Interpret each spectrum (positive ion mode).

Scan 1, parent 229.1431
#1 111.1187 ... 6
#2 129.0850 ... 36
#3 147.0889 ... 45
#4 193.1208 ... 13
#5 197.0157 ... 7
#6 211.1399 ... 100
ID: Ion formula probably C12H21O4+. Much of the strong signal is not assigned to this ion. Elutes at 1111 s.

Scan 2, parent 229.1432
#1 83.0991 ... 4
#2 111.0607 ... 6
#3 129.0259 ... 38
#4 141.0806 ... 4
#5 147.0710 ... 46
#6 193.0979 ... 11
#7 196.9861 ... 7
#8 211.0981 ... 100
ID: Ion formula probably C12H21O4+. This scan alone may not settle the call. Much of the strong signal is not assigned to this ion. Elutes at 1112 s.

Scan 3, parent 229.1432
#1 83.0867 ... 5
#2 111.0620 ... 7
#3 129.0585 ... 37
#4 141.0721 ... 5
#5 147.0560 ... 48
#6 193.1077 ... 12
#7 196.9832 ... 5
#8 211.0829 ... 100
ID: The ion is C12H21O4+. This scan alone may not settle the call. Much of the strong signal is not assigned to this ion. Elutes at 1119 s.

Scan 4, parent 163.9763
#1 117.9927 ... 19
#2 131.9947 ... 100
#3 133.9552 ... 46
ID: Likely inorganic or metal-containing ion. This scan alone may not settle the call. (p = 0.77). Elutes at 1113 s.

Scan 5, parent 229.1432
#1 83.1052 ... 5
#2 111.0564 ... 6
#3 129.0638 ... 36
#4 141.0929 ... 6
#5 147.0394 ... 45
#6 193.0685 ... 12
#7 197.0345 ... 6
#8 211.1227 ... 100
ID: Ion formula probably C12H21O4+. This scan alone may not settle the call. Much of the strong signal is not assigned to this ion. Elutes at 1116 s.

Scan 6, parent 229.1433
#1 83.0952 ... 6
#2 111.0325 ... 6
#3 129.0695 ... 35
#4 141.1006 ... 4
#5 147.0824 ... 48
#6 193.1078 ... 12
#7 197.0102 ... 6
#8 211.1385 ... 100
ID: Ion formula probably C12H21O4+. This scan alone may not settle the call. Much of the strong signal is not assigned to this ion. Elutes at 1115 s.

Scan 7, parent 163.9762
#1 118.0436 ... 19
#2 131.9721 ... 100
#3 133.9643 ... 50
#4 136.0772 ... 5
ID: Likely inorganic or metal-containing ion. This scan alone may not settle the call. (p = 0.70). Elutes at 1114 s.

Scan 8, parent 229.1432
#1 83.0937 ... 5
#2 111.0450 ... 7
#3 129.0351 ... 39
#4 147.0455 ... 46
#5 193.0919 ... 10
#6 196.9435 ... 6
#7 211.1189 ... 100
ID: Ion formula probably C12H21O4+. This scan alone may not settle the call. Much of the strong signal is not assigned to this ion. Elutes at 1113 s.

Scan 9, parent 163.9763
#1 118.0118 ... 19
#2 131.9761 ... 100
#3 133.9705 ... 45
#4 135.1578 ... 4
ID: Likely inorganic or metal-containing ion. This scan alone may not settle the call. (p = 0.68). Elutes at 1111 s.

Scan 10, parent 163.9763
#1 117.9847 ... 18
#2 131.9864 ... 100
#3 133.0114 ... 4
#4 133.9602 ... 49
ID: Likely inorganic or metal-containing ion. This scan alone may not settle the call. (p = 0.73). Elutes at 1115 s.

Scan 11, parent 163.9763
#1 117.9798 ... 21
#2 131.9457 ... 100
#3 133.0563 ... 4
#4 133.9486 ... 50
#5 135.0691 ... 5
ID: Likely inorganic or metal-containing ion. This scan alone may not settle the call. (p = 0.73). Elutes at 1116 s.

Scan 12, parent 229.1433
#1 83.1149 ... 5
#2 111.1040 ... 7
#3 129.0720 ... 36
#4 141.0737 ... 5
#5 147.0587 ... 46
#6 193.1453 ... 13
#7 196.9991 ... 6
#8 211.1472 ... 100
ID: The ion is C12H21O4+. This scan alone may not settle the call. Much of the strong signal is not assigned to this ion. Elutes at 1118 s.

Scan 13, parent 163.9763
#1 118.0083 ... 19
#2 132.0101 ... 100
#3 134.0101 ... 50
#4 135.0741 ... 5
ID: Likely inorganic or metal-containing ion. This scan alone may not settle the call. (p = 0.70). Elutes at 1118 s.

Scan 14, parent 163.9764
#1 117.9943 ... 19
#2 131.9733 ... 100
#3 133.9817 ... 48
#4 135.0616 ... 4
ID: Likely inorganic or metal-containing ion. This scan alone may not settle the call. (p = 0.64). Elutes at 1117 s.

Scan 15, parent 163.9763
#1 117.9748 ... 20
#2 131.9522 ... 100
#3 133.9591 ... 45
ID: Likely inorganic or metal-containing ion. (p = 0.65). Elutes at 1112 s.

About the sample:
Species: Homo sapiens
Mass spectrometer: LTQ Orbitrap Velos (Thermo Scientific)
Material: maternal plasma
Title: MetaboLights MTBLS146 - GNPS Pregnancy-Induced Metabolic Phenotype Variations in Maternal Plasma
Keywords: Homo sapiens
